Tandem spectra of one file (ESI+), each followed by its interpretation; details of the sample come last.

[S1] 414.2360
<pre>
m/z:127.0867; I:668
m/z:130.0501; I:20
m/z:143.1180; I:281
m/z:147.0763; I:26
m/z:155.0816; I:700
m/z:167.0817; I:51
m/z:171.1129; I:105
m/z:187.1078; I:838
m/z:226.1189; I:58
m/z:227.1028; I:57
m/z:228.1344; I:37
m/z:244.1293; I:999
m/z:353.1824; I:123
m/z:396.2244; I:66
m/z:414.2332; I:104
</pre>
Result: Likely CC(N)C(=O)NC(C(=O)NCC(=O)N1CCCC1C(=O)NC(C)C(=O)O)C(C)C or a close isomer (C18H31N5O6, [M+H]+). Confidence 0.73. Eluted at 0.6 min.
Peak assignments: 127.0867 = C6H11N2O+ | 143.1180 = C7H15N2O+ | 155.0816 = C7H11N2O2+ | 167.0817 = C8H11N2O2+ | 171.1129 = C8H15N2O2+ | 187.1078 = C8H15N2O3+ | 226.1189 = C10H16N3O3+ | 227.1028 = C10H15N2O4+ | 244.1293 = C10H18N3O4+ | 353.1824 = C16H25N4O5+ (loss of C2H7NO) | 396.2244 = C18H30N5O5+ (loss of H2O) | 414.2332 = C18H32N5O6+ (precursor)
Chance of each structure for C18H31N5O6 [M+H]+: 73% CC(N)C(=O)NC(C(=O)NCC(=O)N1CCCC1C(=O)NC(C)C(=O)O)C(C)C | 27% not listed

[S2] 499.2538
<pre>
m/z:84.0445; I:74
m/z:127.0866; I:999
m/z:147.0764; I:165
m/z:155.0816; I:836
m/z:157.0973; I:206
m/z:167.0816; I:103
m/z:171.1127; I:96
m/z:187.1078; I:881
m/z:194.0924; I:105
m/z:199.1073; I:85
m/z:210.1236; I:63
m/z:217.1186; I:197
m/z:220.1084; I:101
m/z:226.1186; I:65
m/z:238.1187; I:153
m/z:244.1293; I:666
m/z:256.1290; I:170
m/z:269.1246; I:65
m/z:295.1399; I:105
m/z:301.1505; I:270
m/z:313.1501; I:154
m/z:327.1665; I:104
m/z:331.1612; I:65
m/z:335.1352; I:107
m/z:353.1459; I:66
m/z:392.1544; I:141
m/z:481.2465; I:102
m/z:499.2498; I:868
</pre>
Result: Best ion formula, uncertain: C21H35N6O8+. This scan alone may not settle the call. Confidence 0.69. Eluted at 0.6 min.
Peak assignments: 84.0445 = C4H6NO+ | 127.0866 = C6H11N2O+ | 147.0764 = C5H11N2O3+ | 155.0816 = C7H11N2O2+ | 157.0973 = C7H13N2O2+ | 167.0816 = C8H11N2O2+ | 171.1127 = C8H15N2O2+ | 187.1078 = C8H15N2O3+ | 194.0924 = C9H12N3O2+ | 199.1073 = C9H15N2O3+ | 210.1236 = C10H16N3O2+ | 217.1186 = C9H17N2O4+ | 220.1084 = C11H14N3O2+ | 226.1186 = C10H16N3O3+ | 238.1187 = C11H16N3O3+ | 244.1293 = C10H18N3O4+ | 256.1290 = C11H18N3O4+ | 269.1246 = C11H17N4O4+ | 301.1505 = C12H21N4O5+ | 313.1501 = C13H21N4O5+ | 327.1665 = C14H23N4O5+ | 331.1612 = C13H23N4O6+ | 335.1352 = C15H19N4O5+ | 353.1459 = C15H21N4O6+ | 499.2498 = C21H35N6O8+ (precursor)

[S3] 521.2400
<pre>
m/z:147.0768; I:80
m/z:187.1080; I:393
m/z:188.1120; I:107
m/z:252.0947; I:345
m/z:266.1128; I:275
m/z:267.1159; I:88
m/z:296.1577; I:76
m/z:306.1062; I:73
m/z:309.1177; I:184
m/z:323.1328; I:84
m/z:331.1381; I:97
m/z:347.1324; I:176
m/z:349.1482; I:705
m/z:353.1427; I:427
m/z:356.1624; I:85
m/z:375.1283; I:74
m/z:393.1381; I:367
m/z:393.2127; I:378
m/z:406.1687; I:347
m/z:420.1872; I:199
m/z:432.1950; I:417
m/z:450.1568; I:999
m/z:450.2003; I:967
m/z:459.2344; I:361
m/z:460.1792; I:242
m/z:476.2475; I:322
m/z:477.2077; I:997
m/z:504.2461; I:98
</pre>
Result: Fragments with one fitting formula: 147.0768 C5H11N2O3+. No confident formula. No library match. Eluted at 0.6 min.

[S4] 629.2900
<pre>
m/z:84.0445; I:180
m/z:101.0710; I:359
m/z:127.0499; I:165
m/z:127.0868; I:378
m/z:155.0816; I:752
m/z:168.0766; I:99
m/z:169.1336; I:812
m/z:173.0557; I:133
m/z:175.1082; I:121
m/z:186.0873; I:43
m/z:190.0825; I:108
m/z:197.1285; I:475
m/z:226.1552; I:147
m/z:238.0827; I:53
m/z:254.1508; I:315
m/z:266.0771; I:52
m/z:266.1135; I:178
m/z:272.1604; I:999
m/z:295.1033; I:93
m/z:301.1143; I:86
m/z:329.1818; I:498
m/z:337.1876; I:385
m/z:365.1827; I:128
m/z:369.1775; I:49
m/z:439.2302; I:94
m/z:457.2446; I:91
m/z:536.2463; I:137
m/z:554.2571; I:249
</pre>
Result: Likely formula C25H40N8O11 ([M+H]+, ion C25H41N8O11+). Confidence 0.82. Eluted at 0.6 min.
Peak assignments: 84.0445 = C4H6NO+ | 101.0710 = C4H9N2O+ | 127.0499 = C5H7N2O2+ | 127.0868 = C6H11N2O+ | 155.0816 = C7H11N2O2+ | 168.0766 = C7H10N3O2+ | 169.1336 = C9H17N2O+ | 173.0557 = C6H9N2O4+ | 175.1082 = C7H15N2O3+ | 186.0873 = C7H12N3O3+ | 190.0825 = C6H12N3O4+ | 197.1285 = C10H17N2O2+ | 226.1552 = C11H20N3O2+ | 238.0827 = C10H12N3O4+ | 254.1508 = C12H20N3O3+ | 266.0771 = C11H12N3O5+ | 266.1135 = C12H16N3O4+ | 272.1604 = C12H22N3O4+ | 365.1827 = C17H25N4O5+ | 369.1775 = C16H25N4O6+ | 536.2463 = C23H34N7O8+ (loss of C2H7NO3) | 554.2571 = C23H36N7O9+ (loss of C2H5NO2)
Chance of each structure for C25H40N8O11 [M+H]+: 17% CC(C)C(NC(=O)C1CCCN1C(=O)CNC(=O)C(CCC(N)=O)NC(=O)C(CC(=O)O)NC(=O)CN)C(=O)NCC(=O)O (in silico) | 83% not listed

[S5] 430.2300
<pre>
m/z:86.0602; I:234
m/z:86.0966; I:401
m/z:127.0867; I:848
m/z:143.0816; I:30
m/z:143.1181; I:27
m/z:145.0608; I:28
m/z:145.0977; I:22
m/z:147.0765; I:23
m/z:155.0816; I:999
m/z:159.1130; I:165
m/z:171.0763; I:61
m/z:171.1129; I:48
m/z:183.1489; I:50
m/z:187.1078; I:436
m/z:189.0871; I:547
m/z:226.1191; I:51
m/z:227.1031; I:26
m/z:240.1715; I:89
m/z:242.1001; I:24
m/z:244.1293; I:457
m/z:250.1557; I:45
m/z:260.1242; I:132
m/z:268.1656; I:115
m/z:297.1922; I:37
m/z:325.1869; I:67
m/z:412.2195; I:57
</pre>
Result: Likely formula C18H31N5O7 ([M+H]+, ion C18H32N5O7+). Confidence 0.76. Eluted at 0.7 min.
Peak assignments: 86.0602 = C4H8NO+ | 86.0966 = C5H12N+ | 127.0867 = C6H11N2O+ | 155.0816 = C7H11N2O2+ | 159.1130 = C7H15N2O2+ | 171.0763 = C7H11N2O3+ | 171.1129 = C8H15N2O2+ | 183.1489 = C10H19N2O+ | 187.1078 = C8H15N2O3+ | 189.0871 = C7H13N2O4+ | 226.1191 = C10H16N3O3+ | 240.1715 = C12H22N3O2+ | 244.1293 = C10H18N3O4+ | 250.1557 = C13H20N3O2+ | 260.1242 = C10H18N3O5+ | 268.1656 = C13H22N3O3+ | 325.1869 = C15H25N4O4+ | 412.2195 = C18H30N5O6+ (loss of H2O)
Chance of each structure for C18H31N5O7 [M+H]+: 7% CC(C)CC(NC(=O)C1CCCN1C(=O)CN)C(=O)NCC(=O)NC(CO)C(=O)O | 4% CCC(C)C(NC(=O)C1CCCN1C(=O)CN)C(=O)NCC(=O)NC(CO)C(=O)O | 89% not listed

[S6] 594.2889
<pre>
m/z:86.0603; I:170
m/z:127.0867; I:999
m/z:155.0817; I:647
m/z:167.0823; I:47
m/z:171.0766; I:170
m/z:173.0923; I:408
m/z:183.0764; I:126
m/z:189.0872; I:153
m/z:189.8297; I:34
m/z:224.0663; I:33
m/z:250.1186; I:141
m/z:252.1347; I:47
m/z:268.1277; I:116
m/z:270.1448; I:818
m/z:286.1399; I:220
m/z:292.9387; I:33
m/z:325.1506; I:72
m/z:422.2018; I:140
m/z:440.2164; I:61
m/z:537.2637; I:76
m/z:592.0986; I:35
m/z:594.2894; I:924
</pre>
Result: Tentatively NCC(=O)N1CCCC1C(=O)N1CC(O)CC1C(=O)NCC(=O)N1CCCC1C(=O)N1CC(O)CC1C(=O)NCC=O or a related isomer (C26H39N7O9, [M+H]+). Confidence 0.51. Eluted at 0.7 min.
Peak assignments: 86.0603 = C4H8NO+ | 127.0867 = C6H11N2O+ | 155.0817 = C7H11N2O2+ | 167.0823 = C8H11N2O2+ | 171.0766 = C7H11N2O3+ | 173.0923 = C7H13N2O3+ | 183.0764 = C8H11N2O3+ | 189.0872 = C7H13N2O4+ | 250.1186 = C12H16N3O3+ | 252.1347 = C12H18N3O3+ | 270.1448 = C12H20N3O4+ | 286.1399 = C12H20N3O5+ | 422.2018 = C16H30N4O9+• | 594.2894 = C26H40N7O9+ (precursor)

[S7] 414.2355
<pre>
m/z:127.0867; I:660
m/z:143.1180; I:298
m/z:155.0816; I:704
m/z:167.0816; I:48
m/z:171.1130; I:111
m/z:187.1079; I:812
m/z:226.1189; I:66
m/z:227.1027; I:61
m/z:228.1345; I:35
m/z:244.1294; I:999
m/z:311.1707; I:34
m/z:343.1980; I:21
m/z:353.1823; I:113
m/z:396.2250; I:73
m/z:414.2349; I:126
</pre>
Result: Likely CC(N)C(=O)NC(C(=O)NCC(=O)N1CCCC1C(=O)NC(C)C(=O)O)C(C)C or a close isomer (C18H31N5O6, [M+H]+). Confidence 0.73. Eluted at 0.8 min.
Peak assignments: 127.0867 = C6H11N2O+ | 143.1180 = C7H15N2O+ | 155.0816 = C7H11N2O2+ | 167.0816 = C8H11N2O2+ | 171.1130 = C8H15N2O2+ | 187.1079 = C8H15N2O3+ | 226.1189 = C10H16N3O3+ | 227.1027 = C10H15N2O4+ | 244.1294 = C10H18N3O4+ | 353.1823 = C16H25N4O5+ (loss of C2H7NO) | 396.2250 = C18H30N5O5+ (loss of H2O) | 414.2349 = C18H32N5O6+ (precursor)
Chance of each structure for C18H31N5O6 [M+H]+: 73% CC(N)C(=O)NC(C(=O)NCC(=O)N1CCCC1C(=O)NC(C)C(=O)O)C(C)C | 27% not listed

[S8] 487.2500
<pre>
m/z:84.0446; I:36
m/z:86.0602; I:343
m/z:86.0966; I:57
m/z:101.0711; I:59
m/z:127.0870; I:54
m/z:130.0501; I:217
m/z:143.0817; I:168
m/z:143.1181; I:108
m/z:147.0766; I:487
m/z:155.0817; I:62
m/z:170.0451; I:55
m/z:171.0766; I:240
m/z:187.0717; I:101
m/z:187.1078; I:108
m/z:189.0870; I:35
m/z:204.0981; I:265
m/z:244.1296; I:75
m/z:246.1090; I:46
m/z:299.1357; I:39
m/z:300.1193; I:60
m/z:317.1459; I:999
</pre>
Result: Best ion formula, uncertain: C20H35N6O8+. This scan alone may not settle the call. Confidence 0.54. Eluted at 0.8 min.
Peak assignments: 86.0602 = C4H8NO+ | 86.0966 = C5H12N+ | 101.0711 = C4H9N2O+ | 127.0870 = C6H11N2O+ | 130.0501 = C5H8NO3+ | 143.0817 = C6H11N2O2+ | 143.1181 = C7H15N2O+ | 147.0766 = C5H11N2O3+ | 155.0817 = C7H11N2O2+ | 170.0451 = C7H8NO4+ | 171.0766 = C7H11N2O3+ | 187.0717 = C7H11N2O4+ | 187.1078 = C8H15N2O3+ | 204.0981 = C7H14N3O4+ | 244.1296 = C10H18N3O4+ | 246.1090 = C9H16N3O5+ | 300.1193 = C12H18N3O6+ | 317.1459 = C12H21N4O6+

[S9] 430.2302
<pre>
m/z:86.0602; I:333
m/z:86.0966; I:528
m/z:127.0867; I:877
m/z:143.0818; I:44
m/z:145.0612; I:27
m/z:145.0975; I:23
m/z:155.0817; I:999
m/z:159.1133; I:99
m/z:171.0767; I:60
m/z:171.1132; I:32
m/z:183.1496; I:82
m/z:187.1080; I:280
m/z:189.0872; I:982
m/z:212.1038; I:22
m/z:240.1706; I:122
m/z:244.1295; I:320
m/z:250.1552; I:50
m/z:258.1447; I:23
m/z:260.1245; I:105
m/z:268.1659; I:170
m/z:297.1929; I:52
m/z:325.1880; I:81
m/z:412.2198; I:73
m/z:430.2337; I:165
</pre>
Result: Likely formula C18H31N5O7 ([M+H]+, ion C18H32N5O7+). Confidence 0.76. Eluted at 0.8 min.
Peak assignments: 86.0602 = C4H8NO+ | 86.0966 = C5H12N+ | 127.0867 = C6H11N2O+ | 143.0818 = C6H11N2O2+ | 155.0817 = C7H11N2O2+ | 159.1133 = C7H15N2O2+ | 171.0767 = C7H11N2O3+ | 183.1496 = C10H19N2O+ | 187.1080 = C8H15N2O3+ | 189.0872 = C7H13N2O4+ | 240.1706 = C12H22N3O2+ | 244.1295 = C10H18N3O4+ | 250.1552 = C13H20N3O2+ | 260.1245 = C10H18N3O5+ | 268.1659 = C13H22N3O3+ | 297.1929 = C14H25N4O3+ | 325.1880 = C15H25N4O4+ | 412.2198 = C18H30N5O6+ (loss of H2O) | 430.2337 = C18H32N5O7+ (precursor)
Chance of each structure for C18H31N5O7 [M+H]+: 7% CC(C)CC(NC(=O)C1CCCN1C(=O)CN)C(=O)NCC(=O)NC(CO)C(=O)O | 4% CCC(C)C(NC(=O)C1CCCN1C(=O)CN)C(=O)NCC(=O)NC(CO)C(=O)O | 89% not listed

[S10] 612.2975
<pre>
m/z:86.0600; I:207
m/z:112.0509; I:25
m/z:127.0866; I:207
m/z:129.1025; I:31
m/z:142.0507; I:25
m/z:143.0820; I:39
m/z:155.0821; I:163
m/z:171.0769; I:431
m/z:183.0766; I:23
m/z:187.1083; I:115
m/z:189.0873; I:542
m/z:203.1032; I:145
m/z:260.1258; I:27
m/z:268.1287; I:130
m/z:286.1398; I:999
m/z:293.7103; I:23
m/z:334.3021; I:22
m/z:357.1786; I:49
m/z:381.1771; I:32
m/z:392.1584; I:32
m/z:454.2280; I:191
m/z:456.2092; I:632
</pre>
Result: Best ion formula, uncertain: C26H42N7O10+. This scan alone may not settle the call. Confidence 0.73. Eluted at 0.8 min.
Peak assignments: 86.0600 = C4H8NO+ | 127.0866 = C6H11N2O+ | 155.0821 = C7H11N2O2+ | 171.0769 = C7H11N2O3+ | 187.1083 = C8H15N2O3+ | 189.0873 = C7H13N2O4+ | 203.1032 = C8H15N2O4+ | 268.1287 = C12H18N3O4+ | 286.1398 = C12H20N3O5+ | 456.2092 = C19H30N5O8+

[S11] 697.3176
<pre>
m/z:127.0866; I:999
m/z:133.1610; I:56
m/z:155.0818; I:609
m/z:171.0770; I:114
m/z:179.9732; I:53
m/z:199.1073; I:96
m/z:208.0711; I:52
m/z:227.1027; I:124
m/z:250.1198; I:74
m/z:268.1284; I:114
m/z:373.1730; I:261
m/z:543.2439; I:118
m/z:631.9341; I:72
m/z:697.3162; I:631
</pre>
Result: Best ion formula, uncertain: C29H45N8O12+. Confidence 0.66. Eluted at 0.8 min.
Peak assignments: 127.0866 = C6H11N2O+ | 155.0818 = C7H11N2O2+ | 171.0770 = C7H11N2O3+ | 199.1073 = C9H15N2O3+ | 208.0711 = C9H10N3O3+ | 227.1027 = C10H15N2O4+ | 250.1198 = C12H16N3O3+ | 697.3162 = C29H45N8O12+ (precursor)
Chance of each structure for C29H44N8O12 [M+H]+: 10% CC(NC(=O)CNC(=O)C(CCC(=O)O)NC(=O)C1CCCN1C(=O)CNC(=O)C1CC(O)CN1C(=O)C1CCCN1C(=O)CN)C(=O)O (in silico) | 90% not listed

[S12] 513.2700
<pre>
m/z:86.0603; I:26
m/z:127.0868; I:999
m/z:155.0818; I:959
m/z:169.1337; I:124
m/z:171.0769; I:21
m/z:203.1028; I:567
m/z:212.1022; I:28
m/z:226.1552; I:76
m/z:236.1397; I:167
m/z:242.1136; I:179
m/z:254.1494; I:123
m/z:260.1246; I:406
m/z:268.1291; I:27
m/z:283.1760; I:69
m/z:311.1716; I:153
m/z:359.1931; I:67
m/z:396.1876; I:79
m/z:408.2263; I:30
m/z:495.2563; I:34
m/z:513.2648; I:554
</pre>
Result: Likely CC(C)C(NC(=O)C1CCCN1C(=O)CN)C(=O)NCC(=O)N1CCCC1C(=O)NC(CO)C(=O)O or a close isomer (C22H36N6O8, [M+H]+). Confidence 0.72. Eluted at 0.8 min.
Peak assignments: 127.0868 = C6H11N2O+ | 155.0818 = C7H11N2O2+ | 169.1337 = C9H17N2O+ | 203.1028 = C8H15N2O4+ | 226.1552 = C11H20N3O2+ | 236.1397 = C12H18N3O2+ | 242.1136 = C10H16N3O4+ | 254.1494 = C12H20N3O3+ | 260.1246 = C10H18N3O5+ | 359.1931 = C15H27N4O6+ | 396.1876 = C17H26N5O6+ | 513.2648 = C22H37N6O8+ (precursor)
Chance of each structure for C22H36N6O8 [M+H]+: 72% CC(C)C(NC(=O)C1CCCN1C(=O)CN)C(=O)NCC(=O)N1CCCC1C(=O)NC(CO)C(=O)O | 28% not listed

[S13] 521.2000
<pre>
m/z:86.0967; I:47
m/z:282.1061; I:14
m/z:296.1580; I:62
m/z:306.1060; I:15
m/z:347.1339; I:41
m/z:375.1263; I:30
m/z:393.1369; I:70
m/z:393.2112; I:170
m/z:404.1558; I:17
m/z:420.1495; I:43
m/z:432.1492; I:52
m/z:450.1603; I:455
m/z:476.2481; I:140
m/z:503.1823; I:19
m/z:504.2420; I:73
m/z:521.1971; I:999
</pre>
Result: Likely formula C20H30N6O9 ([M+Na]+, ion C20H30N6NaO9+). Confidence 0.86. Eluted at 0.8 min.
Peak assignments: 86.0967 = C5H12N+ | 375.1263 = C12H19N6O8+ | 393.1369 = C12H21N6O9+ | 420.1495 = C16H23N5NaO7+ | 432.1492 = C17H23N5NaO7+ (loss of C3H7NO2) | 450.1603 = C17H25N5NaO8+ (loss of C3H5NO) | 521.1971 = C20H30N6NaO9+ (precursor)

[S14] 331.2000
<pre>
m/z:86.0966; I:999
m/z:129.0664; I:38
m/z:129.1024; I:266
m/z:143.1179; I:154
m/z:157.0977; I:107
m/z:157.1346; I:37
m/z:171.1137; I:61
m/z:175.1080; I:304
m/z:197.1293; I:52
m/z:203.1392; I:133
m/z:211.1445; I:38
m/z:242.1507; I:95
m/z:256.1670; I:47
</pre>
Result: Best ion formula, uncertain: C14H27N4O5+. Confidence 0.75. Eluted at 0.8 min.
Peak assignments: 86.0966 = C5H12N+ | 129.1024 = C6H13N2O+ | 143.1179 = C7H15N2O+ | 157.0977 = C7H13N2O2+ | 171.1137 = C8H15N2O2+ | 175.1080 = C7H15N2O3+ | 197.1293 = C10H17N2O2+ | 203.1392 = C9H19N2O3+ | 242.1507 = C11H20N3O3+ (loss of C3H7NO2)

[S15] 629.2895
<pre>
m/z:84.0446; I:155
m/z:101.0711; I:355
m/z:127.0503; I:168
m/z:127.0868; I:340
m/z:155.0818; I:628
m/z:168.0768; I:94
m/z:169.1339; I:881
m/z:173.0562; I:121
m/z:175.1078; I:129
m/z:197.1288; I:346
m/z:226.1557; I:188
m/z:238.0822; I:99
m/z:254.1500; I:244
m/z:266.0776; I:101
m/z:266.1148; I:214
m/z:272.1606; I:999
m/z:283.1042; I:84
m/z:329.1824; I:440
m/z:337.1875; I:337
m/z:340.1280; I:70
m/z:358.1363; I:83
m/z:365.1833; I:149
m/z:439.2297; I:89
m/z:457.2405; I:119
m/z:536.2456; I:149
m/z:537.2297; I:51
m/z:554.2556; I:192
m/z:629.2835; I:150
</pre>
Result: Likely formula C25H40N8O11 ([M+H]+, ion C25H41N8O11+). Confidence 0.82. Eluted at 0.8 min.
Peak assignments: 84.0446 = C4H6NO+ | 101.0711 = C4H9N2O+ | 127.0503 = C5H7N2O2+ | 127.0868 = C6H11N2O+ | 155.0818 = C7H11N2O2+ | 168.0768 = C7H10N3O2+ | 169.1339 = C9H17N2O+ | 175.1078 = C7H15N2O3+ | 197.1288 = C10H17N2O2+ | 226.1557 = C11H20N3O2+ | 238.0822 = C10H12N3O4+ | 254.1500 = C12H20N3O3+ | 266.0776 = C11H12N3O5+ | 272.1606 = C12H22N3O4+ | 283.1042 = C11H15N4O5+ | 365.1833 = C17H25N4O5+ | 536.2456 = C23H34N7O8+ (loss of C2H7NO3) | 537.2297 = C23H33N6O9+ (loss of C2H8N2O2) | 554.2556 = C23H36N7O9+ (loss of C2H5NO2) | 629.2835 = C25H41N8O11+ (precursor)
Chance of each structure for C25H40N8O11 [M+H]+: 17% CC(C)C(NC(=O)C1CCCN1C(=O)CNC(=O)C(CCC(N)=O)NC(=O)C(CC(=O)O)NC(=O)CN)C(=O)NCC(=O)O (in silico) | 83% not listed

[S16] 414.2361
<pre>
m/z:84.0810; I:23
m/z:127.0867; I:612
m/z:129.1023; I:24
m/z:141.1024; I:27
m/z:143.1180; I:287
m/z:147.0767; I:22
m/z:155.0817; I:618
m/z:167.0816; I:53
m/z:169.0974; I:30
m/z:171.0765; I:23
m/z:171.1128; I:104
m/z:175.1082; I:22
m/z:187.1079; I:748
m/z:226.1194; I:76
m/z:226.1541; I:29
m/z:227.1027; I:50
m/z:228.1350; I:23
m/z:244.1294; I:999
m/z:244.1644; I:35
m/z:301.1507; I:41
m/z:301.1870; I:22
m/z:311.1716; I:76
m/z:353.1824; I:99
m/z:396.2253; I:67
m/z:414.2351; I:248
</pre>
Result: Likely CC(N)C(=O)NC(C(=O)NCC(=O)N1CCCC1C(=O)NC(C)C(=O)O)C(C)C or a close isomer (C18H31N5O6, [M+H]+). Confidence 0.73. Eluted at 0.9 min.
Peak assignments: 127.0867 = C6H11N2O+ | 143.1180 = C7H15N2O+ | 155.0817 = C7H11N2O2+ | 167.0816 = C8H11N2O2+ | 171.1128 = C8H15N2O2+ | 187.1079 = C8H15N2O3+ | 226.1194 = C10H16N3O3+ | 227.1027 = C10H15N2O4+ | 244.1294 = C10H18N3O4+ | 301.1507 = C12H21N4O5+ | 311.1716 = C14H23N4O4+ | 353.1824 = C16H25N4O5+ (loss of C2H7NO) | 396.2253 = C18H30N5O5+ (loss of H2O) | 414.2351 = C18H32N5O6+ (precursor)
Chance of each structure for C18H31N5O6 [M+H]+: 73% CC(N)C(=O)NC(C(=O)NCC(=O)N1CCCC1C(=O)NC(C)C(=O)O)C(C)C | 27% not listed

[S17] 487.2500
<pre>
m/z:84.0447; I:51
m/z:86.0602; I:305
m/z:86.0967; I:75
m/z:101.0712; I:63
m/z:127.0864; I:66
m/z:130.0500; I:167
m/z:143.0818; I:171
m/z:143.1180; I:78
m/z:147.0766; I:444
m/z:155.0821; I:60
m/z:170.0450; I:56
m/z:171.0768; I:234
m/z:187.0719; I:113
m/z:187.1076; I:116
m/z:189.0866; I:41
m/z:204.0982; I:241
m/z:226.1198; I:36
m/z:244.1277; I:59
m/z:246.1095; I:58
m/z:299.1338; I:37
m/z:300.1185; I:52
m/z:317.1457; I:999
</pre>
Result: Fragments with one fitting formula: 171.0768 C7H11N2O3+, 170.0450 C7H8NO4+, 155.0821 C7H11N2O2+, 147.0766 C5H11N2O3+, 143.1180 C7H15N2O+, 143.0818 C6H11N2O2+, 130.0500 C5H8NO3+, 127.0864 C6H11N2O+, 101.0712 C4H9N2O+, 86.0967 C5H12N+, 86.0602 C4H8NO+, 84.0447 C4H6NO+. No confident formula. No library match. Eluted at 0.9 min.

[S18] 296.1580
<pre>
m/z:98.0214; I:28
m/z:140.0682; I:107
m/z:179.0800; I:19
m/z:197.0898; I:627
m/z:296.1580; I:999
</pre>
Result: Likely formula C12H23N3O4 ([M+Na]+, ion C12H23N3NaO4+). Confidence 0.72. Eluted at 0.9 min.
Peak assignments: 98.0214 = C2H5NNaO2+ | 140.0682 = C5H11NNaO2+ | 197.0898 = C7H14N2NaO3+ (loss of C5H9NO) | 296.1580 = C12H23N3NaO4+ (precursor)
Chance of each structure for C12H23N3O4 [M+Na]+: 49% Gly-Val-Val, CC(C)C(NC(=O)C(NC(=O)CN)C(C)C)C(=O)O | 51% not listed

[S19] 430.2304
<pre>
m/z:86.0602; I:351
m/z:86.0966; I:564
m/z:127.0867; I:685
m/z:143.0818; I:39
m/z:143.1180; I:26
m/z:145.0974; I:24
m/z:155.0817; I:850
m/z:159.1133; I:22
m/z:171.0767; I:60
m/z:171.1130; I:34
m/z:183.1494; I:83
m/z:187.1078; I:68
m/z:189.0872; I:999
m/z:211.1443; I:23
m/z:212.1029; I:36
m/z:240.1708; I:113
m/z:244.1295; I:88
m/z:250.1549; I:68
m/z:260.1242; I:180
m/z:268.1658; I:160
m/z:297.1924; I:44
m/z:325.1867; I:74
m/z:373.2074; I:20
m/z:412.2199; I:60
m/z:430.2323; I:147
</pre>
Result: Likely formula C18H31N5O7 ([M+H]+, ion C18H32N5O7+). Confidence 0.76. Eluted at 0.9 min.
Peak assignments: 86.0602 = C4H8NO+ | 86.0966 = C5H12N+ | 127.0867 = C6H11N2O+ | 155.0817 = C7H11N2O2+ | 171.0767 = C7H11N2O3+ | 183.1494 = C10H19N2O+ | 187.1078 = C8H15N2O3+ | 189.0872 = C7H13N2O4+ | 240.1708 = C12H22N3O2+ | 244.1295 = C10H18N3O4+ | 250.1549 = C13H20N3O2+ | 260.1242 = C10H18N3O5+ | 268.1658 = C13H22N3O3+ | 297.1924 = C14H25N4O3+ | 325.1867 = C15H25N4O4+ | 412.2199 = C18H30N5O6+ (loss of H2O) | 430.2323 = C18H32N5O7+ (precursor)
Chance of each structure for C18H31N5O7 [M+H]+: 7% CC(C)CC(NC(=O)C1CCCN1C(=O)CN)C(=O)NCC(=O)NC(CO)C(=O)O | 4% CCC(C)C(NC(=O)C1CCCN1C(=O)CN)C(=O)NCC(=O)NC(CO)C(=O)O | 89% not listed

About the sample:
Source: Pseudomonas sp. 1606 and Bacillus
Instrument: Q Exactive
Preparation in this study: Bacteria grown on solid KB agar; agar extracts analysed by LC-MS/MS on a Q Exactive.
Time: 24 h
Study: Pseud Bac interaction
MassIVE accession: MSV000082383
